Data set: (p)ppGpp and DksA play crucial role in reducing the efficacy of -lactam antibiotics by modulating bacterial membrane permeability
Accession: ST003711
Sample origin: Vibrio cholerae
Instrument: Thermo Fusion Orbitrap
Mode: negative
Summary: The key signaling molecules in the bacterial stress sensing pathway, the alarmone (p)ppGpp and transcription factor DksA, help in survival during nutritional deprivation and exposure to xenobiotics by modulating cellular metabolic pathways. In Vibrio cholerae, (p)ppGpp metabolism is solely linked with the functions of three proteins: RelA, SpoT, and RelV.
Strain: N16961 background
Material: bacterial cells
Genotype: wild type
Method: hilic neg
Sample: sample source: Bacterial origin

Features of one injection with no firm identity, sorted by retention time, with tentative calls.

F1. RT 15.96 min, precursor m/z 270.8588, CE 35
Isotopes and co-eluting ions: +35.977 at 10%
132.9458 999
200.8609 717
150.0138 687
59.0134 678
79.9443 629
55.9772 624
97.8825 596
Likely inorganic or metal-containing ion.

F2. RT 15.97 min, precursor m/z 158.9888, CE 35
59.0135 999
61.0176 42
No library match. Ranked ion formulas (unconfirmed): C3H8ClO3S- (score 0.10, explains 62%).

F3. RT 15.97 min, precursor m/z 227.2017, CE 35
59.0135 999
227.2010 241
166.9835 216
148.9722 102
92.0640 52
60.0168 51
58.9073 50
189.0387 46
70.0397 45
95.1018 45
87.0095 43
C14H27O2-; most likely C14H28O2 as [M-H]-. No structure assigned. A better scan would help confirm this. The spectrum may be mixed.
Candidates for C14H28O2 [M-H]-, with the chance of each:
Dodecyl acetate, CCCCCCCCCCCCOC(C)=O, p=0.13
other, p=0.87
Peak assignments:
59.0135 = C2H3O2- loss of C12H24
227.2010 = C14H27O2- (precursor)

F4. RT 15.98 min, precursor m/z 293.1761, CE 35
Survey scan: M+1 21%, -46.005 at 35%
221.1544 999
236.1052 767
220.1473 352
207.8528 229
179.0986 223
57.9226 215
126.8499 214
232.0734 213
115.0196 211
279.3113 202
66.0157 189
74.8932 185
Composition C17H25O4-; not identified further.

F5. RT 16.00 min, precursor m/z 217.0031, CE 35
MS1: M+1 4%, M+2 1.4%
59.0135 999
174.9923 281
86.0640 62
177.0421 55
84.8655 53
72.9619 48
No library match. Ranked ion formulas (unconfirmed): C4H11O6P2- (score 0.18, explains 62%). Losses from the precursor: C2H2O to 174.9923.

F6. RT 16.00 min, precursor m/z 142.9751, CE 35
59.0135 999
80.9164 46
Tentative composition C2H4ClO5-. This ion alone may not settle the call. The spectrum may be mixed.

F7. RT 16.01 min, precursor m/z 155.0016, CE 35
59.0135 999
Tentative composition C3H7O5S-. This spectrum alone may not be enough to confirm it.
Candidates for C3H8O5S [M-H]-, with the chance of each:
LLQ, O=S(=O)(O)CC(O)CO, p=0.45
2,2-dihydroxypropane-1-sulfonic acid, CC(O)(O)CS(=O)(=O)O, p=0.03
other, p=0.52
Peak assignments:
59.0135 = C2H3O2- loss of CH4O3S

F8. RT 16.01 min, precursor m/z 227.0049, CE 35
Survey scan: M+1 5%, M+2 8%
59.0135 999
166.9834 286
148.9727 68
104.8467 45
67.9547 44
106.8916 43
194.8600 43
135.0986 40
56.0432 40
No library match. Ranked ion formulas (unconfirmed): C6H11O5S2- (score 0.47, explains 52%). Losses from the precursor: C2H4O2 to 166.9834.

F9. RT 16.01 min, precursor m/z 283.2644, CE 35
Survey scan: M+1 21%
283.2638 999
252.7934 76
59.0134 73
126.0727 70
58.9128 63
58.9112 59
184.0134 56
Tentative composition C18H35O2-.

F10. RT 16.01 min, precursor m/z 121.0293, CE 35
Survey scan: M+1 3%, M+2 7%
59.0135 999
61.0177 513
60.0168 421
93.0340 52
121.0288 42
C7H5O2-; most likely C7H6O2 as [M-H]-. No structure assigned.

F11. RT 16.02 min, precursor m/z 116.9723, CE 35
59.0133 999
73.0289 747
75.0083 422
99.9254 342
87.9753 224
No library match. No formula scored well. The spectrum may be mixed.

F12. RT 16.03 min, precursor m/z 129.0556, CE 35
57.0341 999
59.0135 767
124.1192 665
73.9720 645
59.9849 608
Tentative composition C6H9O3-.
Peak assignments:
57.0341 = C3H5O- loss of C3H4O2
59.0135 = C2H3O2- loss of C4H6O

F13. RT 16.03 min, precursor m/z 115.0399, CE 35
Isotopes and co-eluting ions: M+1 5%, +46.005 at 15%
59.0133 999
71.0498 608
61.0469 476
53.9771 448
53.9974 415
Tentative composition C5H7O3-.
Candidates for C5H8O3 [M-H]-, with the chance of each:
5-oxopentanoate, O=CCCCC(=O)O, p=0.25
other, p=0.75
Peak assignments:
59.0133 = C2H3O2- loss of C3H4O
71.0498 = C4H7O- loss of CO2

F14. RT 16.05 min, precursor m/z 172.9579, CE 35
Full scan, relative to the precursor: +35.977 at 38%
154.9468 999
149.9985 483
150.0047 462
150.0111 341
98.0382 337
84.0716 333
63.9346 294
Likely inorganic or metal-containing ion. A better scan would help confirm this.

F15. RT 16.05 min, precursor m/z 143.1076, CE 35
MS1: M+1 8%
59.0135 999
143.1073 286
C8H15O2-; most likely C8H16O2 as [M-H]-. No structure assigned.
Candidates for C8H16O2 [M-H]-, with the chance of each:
Hexyl acetate, CCCCCCOC(C)=O, p=0.25
other, p=0.75
Peak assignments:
59.0135 = C2H3O2- loss of C6H12
143.1073 = C8H15O2- (precursor)

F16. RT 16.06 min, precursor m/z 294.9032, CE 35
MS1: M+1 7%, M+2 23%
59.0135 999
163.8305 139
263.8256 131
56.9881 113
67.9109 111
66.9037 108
Probably not a sample metabolite as such: salt cluster ion, C4H6O8ClK2-. A better scan would help confirm this.

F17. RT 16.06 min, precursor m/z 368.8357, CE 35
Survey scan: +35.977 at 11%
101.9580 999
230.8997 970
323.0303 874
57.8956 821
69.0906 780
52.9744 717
Likely inorganic or metal-containing ion.

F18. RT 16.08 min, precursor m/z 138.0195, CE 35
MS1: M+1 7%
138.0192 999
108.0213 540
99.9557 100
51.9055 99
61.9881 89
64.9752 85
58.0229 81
Tentative composition C6H4NO3-.

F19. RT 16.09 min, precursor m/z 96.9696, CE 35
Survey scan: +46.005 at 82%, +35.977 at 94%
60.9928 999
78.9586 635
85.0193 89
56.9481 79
Tentative composition CH2ClO3-. A better scan would help confirm this.
Peak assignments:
60.9928 = CHO3- loss of HCl
78.9586 = CClO2- loss of H2O
